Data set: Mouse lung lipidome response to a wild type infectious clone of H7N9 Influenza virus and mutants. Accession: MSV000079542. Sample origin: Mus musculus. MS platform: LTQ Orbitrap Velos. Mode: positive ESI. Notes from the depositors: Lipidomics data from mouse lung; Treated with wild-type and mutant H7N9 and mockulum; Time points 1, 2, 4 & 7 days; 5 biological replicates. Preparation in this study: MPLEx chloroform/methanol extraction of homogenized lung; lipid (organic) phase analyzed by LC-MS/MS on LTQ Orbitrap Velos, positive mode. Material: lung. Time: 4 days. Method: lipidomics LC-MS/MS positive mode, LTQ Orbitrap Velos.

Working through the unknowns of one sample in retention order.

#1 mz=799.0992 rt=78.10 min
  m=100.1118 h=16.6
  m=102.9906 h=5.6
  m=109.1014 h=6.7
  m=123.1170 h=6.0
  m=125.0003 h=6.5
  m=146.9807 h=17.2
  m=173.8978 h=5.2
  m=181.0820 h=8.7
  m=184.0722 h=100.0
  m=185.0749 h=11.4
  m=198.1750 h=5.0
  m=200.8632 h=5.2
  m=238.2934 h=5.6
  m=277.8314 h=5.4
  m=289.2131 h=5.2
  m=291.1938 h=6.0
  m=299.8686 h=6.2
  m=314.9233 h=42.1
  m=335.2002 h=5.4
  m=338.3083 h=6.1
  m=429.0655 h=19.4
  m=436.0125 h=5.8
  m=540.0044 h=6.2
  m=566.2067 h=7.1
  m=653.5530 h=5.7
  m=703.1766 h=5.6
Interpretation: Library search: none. No confident formula. By mass alone: 123.1170 C9H15+, 109.1014 C8H13+, 100.1118 C6H14N+.

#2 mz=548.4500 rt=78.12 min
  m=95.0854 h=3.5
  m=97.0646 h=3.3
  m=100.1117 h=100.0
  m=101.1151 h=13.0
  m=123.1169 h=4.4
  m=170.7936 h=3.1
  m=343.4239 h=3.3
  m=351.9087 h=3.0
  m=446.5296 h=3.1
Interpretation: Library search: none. Formula candidates: C30H62NO7+, score 0.52. By mass alone: 100.1117 C6H14N+.

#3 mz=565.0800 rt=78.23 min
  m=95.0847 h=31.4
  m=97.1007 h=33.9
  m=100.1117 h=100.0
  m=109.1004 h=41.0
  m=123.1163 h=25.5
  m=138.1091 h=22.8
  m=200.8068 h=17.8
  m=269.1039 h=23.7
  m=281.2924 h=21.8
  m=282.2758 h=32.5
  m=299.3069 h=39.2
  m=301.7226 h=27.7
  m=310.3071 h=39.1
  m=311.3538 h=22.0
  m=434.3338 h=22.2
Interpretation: Tentatively dTDP-D-glucose, Cc1cn(C2CC(O)C(COP(=O)(O)OP(=O)(O)OC3OC(CO)C(O)C(O)C3O)O2)c(=O)[nH]c1=O or a related isomer (C16H26N2O16P2, [M+H]+). A better scan would help confirm this. Estimated probability 0.54.
Peak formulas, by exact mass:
95.0847 C7H11+
97.1007 C7H13+
100.1117 C6H14N+
109.1004 C8H13+
123.1163 C9H15+
269.1039 C12H18N2O3P+
Candidates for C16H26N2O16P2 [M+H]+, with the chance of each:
dTDP-D-glucose, Cc1cn(C2CC(O)C(COP(=O)(O)OP(=O)(O)OC3OC(CO)C(O)C(O)C3O)O2)c(=O)[nH]c1=O (0.54)
not listed (0.46)

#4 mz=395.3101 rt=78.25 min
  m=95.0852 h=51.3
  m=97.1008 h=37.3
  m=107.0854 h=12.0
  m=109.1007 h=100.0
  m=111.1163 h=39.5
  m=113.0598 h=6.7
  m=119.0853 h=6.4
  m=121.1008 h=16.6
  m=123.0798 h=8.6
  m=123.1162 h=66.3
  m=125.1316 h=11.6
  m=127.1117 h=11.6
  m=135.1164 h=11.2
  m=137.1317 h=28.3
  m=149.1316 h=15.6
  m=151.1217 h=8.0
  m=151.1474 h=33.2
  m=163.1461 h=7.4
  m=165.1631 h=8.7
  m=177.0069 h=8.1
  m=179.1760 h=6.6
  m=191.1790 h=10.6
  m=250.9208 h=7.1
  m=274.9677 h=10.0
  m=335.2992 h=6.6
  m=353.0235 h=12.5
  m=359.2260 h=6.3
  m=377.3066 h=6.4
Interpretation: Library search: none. No confident formula. By mass alone: 165.1631 C12H21+, 151.1474 C11H19+, 151.1217 C9H15N2+, 149.1316 C11H17+, 137.1317 C10H17+, 135.1164 C10H15+, 127.1117 C8H15O+, 125.1316 C9H17+, 123.1162 C9H15+, 121.1008 C9H13+, 119.0853 C9H11+, 113.0598 C6H9O2+, 111.1163 C8H15+, 109.1007 C8H13+, 107.0854 C8H11+, 97.1008 C7H13+, 95.0852 C7H11+.

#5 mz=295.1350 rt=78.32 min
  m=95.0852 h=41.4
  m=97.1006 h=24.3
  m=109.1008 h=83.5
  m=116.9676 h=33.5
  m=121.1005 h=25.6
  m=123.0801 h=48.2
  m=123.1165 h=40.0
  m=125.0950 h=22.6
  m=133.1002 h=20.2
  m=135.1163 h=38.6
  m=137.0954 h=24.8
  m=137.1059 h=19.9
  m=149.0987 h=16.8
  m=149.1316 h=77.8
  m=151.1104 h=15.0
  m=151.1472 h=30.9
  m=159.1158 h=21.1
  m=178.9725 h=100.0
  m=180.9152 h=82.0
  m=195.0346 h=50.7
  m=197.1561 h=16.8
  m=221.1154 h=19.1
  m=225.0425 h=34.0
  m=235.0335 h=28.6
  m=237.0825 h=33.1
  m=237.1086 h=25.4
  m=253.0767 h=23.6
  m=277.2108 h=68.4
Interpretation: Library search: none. No confident formula. By mass alone: 159.1158 C12H15+, 151.1472 C11H19+, 149.1316 C11H17+, 135.1163 C10H15+, 133.1002 C10H13+, 123.1165 C9H15+, 123.0801 C8H11O+, 121.1005 C9H13+, 109.1008 C8H13+, 97.1006 C7H13+, 95.0852 C7H11+.

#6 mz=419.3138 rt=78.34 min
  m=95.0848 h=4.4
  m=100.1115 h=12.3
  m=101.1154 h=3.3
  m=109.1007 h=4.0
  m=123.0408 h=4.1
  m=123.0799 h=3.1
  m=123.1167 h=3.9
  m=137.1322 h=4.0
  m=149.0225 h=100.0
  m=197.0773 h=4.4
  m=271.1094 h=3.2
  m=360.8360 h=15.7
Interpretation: Likely formula C26H42O4 ([M+H]+, ion C26H43O4+). Class: Benzene and substituted derivatives. Estimated probability 0.85.
Peak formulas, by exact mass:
95.0848 C7H11+
137.1322 C10H17+
149.0225 C8H5O3+
Candidates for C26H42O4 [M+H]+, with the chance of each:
Diisononyl phthalate, CC(C)CCCCCCOC(=O)c1ccccc1C(=O)OCCCCCCC(C)C (0.30)
2-(16-methylheptadecoxycarbonyl)benzoic acid, CC(C)CCCCCCCCCCCCCCCOC(=O)c1ccccc1C(=O)O (0.05)
Octyl decyl phthalate, CCCCCCCCCCOC(=O)c1ccccc1C(=O)OCCCCCCCC (0.03)
not listed (0.62)

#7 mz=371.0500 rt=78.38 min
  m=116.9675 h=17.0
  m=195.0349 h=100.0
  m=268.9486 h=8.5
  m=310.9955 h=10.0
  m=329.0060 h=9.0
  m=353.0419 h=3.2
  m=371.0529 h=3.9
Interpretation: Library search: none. Formula candidates: C15H16FN2O4S2+, score 0.33.

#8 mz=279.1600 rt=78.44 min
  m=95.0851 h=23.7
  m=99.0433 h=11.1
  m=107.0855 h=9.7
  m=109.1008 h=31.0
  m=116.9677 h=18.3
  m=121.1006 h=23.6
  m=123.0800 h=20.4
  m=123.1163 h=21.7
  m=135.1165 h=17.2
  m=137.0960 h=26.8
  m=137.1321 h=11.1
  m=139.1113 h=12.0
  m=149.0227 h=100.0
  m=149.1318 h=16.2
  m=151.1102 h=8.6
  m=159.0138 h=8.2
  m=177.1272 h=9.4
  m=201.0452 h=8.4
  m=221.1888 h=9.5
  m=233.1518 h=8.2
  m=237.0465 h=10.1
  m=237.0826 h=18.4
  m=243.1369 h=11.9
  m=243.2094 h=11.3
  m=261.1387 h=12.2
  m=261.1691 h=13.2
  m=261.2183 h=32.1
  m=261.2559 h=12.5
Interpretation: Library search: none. No confident formula. By mass alone: 149.1318 C11H17+, 139.1113 C9H15O+, 137.1321 C10H17+, 137.0960 C9H13O+, 135.1165 C10H15+, 123.1163 C9H15+, 123.0800 C8H11O+, 121.1006 C9H13+, 109.1008 C8H13+, 107.0855 C8H11+, 95.0851 C7H11+.

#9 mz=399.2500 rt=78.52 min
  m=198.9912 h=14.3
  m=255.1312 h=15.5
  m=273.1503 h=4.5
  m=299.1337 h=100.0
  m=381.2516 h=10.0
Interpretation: The ion is C18H40O7P+. A better scan would help confirm this. Some main peaks are unassigned, so the spectrum may be mixed.

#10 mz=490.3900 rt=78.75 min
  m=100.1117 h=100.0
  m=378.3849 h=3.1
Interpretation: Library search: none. Formula candidates: C27H56NO4S+, score 0.32. By mass alone: 100.1117 C6H14N+.

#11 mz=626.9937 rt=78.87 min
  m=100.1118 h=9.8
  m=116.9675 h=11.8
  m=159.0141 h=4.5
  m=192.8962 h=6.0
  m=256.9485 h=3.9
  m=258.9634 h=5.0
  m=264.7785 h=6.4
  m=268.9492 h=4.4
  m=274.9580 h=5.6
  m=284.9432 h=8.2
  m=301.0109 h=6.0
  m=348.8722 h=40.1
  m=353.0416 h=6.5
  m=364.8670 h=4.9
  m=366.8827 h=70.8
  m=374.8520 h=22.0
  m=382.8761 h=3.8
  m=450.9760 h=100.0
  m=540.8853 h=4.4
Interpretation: Reads as inorganic or metal-containing ion. Estimated probability 0.80.

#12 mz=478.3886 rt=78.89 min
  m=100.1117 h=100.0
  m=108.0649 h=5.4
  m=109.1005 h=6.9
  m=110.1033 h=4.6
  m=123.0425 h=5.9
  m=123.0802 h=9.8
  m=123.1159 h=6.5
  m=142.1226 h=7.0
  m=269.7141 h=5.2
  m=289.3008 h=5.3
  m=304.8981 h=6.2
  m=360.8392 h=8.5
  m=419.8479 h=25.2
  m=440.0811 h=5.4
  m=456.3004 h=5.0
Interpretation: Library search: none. Formula candidates: C29H52NO4+, score 0.31. By mass alone: 142.1226 C8H16NO+, 123.1159 C9H15+, 123.0802 C8H11O+, 109.1005 C8H13+, 108.0649 C3H10NO3+, 100.1117 C6H14N+.

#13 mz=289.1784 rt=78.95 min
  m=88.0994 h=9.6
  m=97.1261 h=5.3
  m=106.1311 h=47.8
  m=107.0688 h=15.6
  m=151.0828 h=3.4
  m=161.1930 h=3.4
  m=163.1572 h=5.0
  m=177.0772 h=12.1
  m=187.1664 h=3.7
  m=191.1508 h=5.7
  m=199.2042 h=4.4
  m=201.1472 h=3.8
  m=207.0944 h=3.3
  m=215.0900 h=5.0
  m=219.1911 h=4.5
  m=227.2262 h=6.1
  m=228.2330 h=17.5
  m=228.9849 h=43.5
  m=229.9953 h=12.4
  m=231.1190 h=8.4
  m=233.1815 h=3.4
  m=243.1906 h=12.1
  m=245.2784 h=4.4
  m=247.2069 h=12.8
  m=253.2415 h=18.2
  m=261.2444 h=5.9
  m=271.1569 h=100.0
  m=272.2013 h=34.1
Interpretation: Best ion formula, uncertain: C18H25O3+. A better scan would help confirm this. Some main peaks are unassigned, so the spectrum may be mixed.

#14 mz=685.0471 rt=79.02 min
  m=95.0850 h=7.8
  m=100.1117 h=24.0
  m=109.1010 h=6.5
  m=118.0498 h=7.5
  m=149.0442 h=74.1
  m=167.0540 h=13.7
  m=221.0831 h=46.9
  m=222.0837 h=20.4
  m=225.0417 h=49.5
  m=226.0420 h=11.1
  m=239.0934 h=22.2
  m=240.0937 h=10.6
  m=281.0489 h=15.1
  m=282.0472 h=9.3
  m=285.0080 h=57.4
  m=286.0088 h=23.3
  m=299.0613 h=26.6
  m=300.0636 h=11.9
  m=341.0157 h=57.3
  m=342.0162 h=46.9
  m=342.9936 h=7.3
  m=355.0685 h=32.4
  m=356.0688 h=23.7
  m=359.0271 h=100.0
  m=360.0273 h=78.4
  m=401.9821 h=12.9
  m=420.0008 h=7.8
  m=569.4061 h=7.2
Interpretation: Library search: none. No confident formula. By mass alone: 118.0498 C4H8NO3+, 109.1010 C8H13+, 100.1117 C6H14N+, 95.0850 C7H11+.

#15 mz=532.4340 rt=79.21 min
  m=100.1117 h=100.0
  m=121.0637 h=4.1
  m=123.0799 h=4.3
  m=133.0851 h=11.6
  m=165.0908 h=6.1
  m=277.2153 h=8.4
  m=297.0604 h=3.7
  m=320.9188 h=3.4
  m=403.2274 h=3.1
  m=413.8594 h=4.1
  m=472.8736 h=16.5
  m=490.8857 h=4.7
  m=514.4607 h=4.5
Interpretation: Best ion formula, uncertain: C33H58NO4+. A better scan would help confirm this. Estimated probability 0.89.
Peak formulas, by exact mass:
100.1117 C6H14N+
121.0637 C8H9O+
123.0799 C8H11O+
165.0908 C10H13O2+
277.2153 C18H29O2+

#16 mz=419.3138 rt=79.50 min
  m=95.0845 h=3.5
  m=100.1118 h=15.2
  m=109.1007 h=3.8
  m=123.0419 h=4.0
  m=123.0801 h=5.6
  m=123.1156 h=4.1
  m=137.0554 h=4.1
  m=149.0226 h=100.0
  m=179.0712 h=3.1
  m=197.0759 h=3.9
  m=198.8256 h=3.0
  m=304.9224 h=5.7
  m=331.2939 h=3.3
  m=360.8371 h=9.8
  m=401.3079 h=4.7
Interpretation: Best ion formula, uncertain: C26H43O4+. Class: Benzene and substituted derivatives. Estimated probability 0.87.
Peak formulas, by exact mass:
123.0801 C8H11O+
123.1156 C9H15+
149.0226 C8H5O3+

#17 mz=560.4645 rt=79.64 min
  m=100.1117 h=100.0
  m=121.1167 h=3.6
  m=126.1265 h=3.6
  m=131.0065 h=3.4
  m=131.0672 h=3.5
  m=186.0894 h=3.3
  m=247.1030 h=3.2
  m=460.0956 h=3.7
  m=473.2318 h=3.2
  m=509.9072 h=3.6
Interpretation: Best ion formula, uncertain: C35H62NO4+. Estimated probability 0.77.
Peak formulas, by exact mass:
100.1117 C6H14N+

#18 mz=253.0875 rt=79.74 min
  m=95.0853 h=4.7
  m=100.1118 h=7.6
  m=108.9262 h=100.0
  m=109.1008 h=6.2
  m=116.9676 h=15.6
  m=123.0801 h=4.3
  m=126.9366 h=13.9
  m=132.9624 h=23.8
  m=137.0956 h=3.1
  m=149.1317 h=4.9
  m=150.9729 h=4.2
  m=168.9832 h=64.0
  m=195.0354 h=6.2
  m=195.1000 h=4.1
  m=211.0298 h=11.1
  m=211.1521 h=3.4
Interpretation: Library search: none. No confident formula. By mass alone: 109.1008 C8H13+.

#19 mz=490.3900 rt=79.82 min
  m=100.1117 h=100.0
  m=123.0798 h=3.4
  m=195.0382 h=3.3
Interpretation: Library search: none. Formula candidates: C27H56NO4S+, score 0.32. By mass alone: 100.1117 C6H14N+.
